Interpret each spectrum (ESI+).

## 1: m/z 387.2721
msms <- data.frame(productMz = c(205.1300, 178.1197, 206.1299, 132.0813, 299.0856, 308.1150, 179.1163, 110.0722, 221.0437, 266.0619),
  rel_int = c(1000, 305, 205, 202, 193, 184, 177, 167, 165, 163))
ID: Ion formula probably C20H36N4NaO2+. This scan alone may not settle the call. Eluted at 247 s.

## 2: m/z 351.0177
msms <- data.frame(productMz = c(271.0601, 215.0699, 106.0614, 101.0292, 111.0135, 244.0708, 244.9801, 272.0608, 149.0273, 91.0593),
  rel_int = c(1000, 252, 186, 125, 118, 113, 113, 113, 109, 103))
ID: Ion formula probably C15H11O8S+. This scan alone may not settle the call. Eluted at 263 s.
Annotated peaks: m/z 215.0699 C13H11O3+ (loss of C2O5S); m/z 271.0601 C15H11O5+ (loss of SO3)

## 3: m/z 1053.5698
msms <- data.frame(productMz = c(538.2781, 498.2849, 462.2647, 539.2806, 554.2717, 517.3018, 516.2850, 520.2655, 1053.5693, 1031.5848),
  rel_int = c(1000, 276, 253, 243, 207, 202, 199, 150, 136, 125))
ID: Ion formula probably C52H90N2NaO14S2+. Much of the strong signal is not assigned to this ion. Eluted at 289 s.

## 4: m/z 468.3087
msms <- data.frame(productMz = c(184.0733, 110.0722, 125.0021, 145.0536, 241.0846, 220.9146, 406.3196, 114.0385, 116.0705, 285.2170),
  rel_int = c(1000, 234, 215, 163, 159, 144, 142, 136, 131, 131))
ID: Ion formula probably C22H47NO7P+. Likely class: Glycerophospholipids. Eluted at 366 s.
Annotated peaks: m/z 116.0705 C5H10NO2+; m/z 184.0733 C5H15NO4P+

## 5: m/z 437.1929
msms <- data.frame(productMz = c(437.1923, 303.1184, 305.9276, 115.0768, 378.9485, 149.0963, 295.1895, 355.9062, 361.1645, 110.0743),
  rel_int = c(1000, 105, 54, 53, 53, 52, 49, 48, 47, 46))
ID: Ion formula probably C24H30NaO6+. This scan alone may not settle the call. Eluted at 369 s.

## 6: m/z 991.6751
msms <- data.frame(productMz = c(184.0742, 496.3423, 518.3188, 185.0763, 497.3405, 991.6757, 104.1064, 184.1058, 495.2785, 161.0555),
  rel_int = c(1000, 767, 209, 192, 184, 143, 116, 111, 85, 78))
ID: Ion formula C48H101N2O14P2+; adduct and structure open. This scan alone may not settle the call. Eluted at 403 s.
Annotated peaks: m/z 104.1064 C5H14NO+; m/z 161.0555 C5H9N2O4+; m/z 184.0742 C5H15NO4P+; m/z 991.6757 C48H101N2O14P2+ (precursor)

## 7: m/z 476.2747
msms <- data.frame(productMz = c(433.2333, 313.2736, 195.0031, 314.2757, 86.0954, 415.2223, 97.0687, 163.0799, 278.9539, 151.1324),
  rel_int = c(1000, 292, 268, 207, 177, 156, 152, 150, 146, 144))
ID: Tentatively the lipid LPE 16:0 (C21H44NO7P, [M+Na]+). Eluted at 405 s.
Annotated peaks: m/z 86.0954 C5H12N+; m/z 195.0031 C3H9NaO6P+; m/z 313.2736 C19H37O3+ (loss of C2H7NNaO4P); m/z 415.2223 C19H37NaO6P+ (loss of C2H7NO); m/z 433.2333 C19H39NaO7P+ (loss of C2H5N)

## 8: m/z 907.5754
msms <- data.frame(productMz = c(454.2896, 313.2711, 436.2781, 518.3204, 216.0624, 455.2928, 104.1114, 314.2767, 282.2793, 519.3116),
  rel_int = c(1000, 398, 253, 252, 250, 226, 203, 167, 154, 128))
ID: Ion formula probably C42H89N2O14P2+. Eluted at 407 s.
Annotated peaks: m/z 216.0624 C5H15NO6P+; m/z 282.2793 C18H36NO+

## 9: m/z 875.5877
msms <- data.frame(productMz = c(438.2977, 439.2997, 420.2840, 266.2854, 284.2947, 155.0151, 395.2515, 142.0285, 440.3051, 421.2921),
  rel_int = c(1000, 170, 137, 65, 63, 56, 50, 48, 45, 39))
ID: Tentatively the lipid LPE O-16:1 (C21H44NO6P, [2M+H]+). This ion alone may not settle the call. Eluted at 418 s.
Annotated peaks: m/z 266.2854 C18H36N+; m/z 284.2947 C18H38NO+

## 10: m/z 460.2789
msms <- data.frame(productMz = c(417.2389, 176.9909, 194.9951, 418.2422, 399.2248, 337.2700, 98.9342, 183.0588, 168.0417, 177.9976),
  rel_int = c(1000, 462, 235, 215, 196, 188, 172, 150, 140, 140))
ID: Tentatively the lipid LPE O-16:1 (C21H44NO6P, [M+Na]+). Eluted at 419 s.

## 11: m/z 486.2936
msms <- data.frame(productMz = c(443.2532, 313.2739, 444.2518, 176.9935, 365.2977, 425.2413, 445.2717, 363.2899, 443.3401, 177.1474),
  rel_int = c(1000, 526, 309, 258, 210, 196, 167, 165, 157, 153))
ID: Tentatively the lipid LPE O-18:2 (C23H46NO6P, [M+Na]+). Eluted at 426 s.
Annotated peaks: m/z 313.2739 C19H37O3+ (loss of C4H9NNaO3P); m/z 425.2413 C21H39NaO5P+ (loss of C2H7NO); m/z 443.2532 C21H41NaO6P+ (loss of C2H5N)

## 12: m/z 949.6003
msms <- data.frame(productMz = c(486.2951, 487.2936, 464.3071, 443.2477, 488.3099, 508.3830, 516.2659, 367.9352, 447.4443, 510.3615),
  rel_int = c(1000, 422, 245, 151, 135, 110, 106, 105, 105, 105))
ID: Tentatively the lipid LPE O-18:2 (C23H46NO6P, [2M+Na]+). This ion alone may not settle the call. Eluted at 429 s.

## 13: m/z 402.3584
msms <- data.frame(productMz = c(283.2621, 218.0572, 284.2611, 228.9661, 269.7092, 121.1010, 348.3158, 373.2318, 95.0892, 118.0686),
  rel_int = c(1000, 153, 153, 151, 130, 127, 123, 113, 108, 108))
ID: Ion formula probably C23H48NO4+. Eluted at 436 s.

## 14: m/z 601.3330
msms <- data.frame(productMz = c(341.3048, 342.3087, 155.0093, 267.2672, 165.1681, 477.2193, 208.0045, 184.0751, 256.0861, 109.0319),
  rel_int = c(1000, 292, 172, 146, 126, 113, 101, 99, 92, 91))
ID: Likely the lipid LPI 18:0 (C27H53O12P, [M+H]+). This scan alone may not settle the call. Eluted at 440 s.
Annotated peaks: m/z 267.2672 C18H35O+; m/z 341.3048 C21H41O3+

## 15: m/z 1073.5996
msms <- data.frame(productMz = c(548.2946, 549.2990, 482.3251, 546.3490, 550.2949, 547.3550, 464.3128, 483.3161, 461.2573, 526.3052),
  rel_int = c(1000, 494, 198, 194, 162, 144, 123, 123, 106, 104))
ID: Ion formula probably C48H96N2NaO18P2+. This scan alone may not settle the call. Much of the strong signal is not assigned to this ion. Eluted at 444 s.

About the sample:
Organism: Mus musculus
Mass spectrometer: maXis
Method: extraction methanol-water (1:1); C18 positive ESI
Genotype: germ free
Sex: female
Extract: methanol-water (1:1)
Health: healthy
Title: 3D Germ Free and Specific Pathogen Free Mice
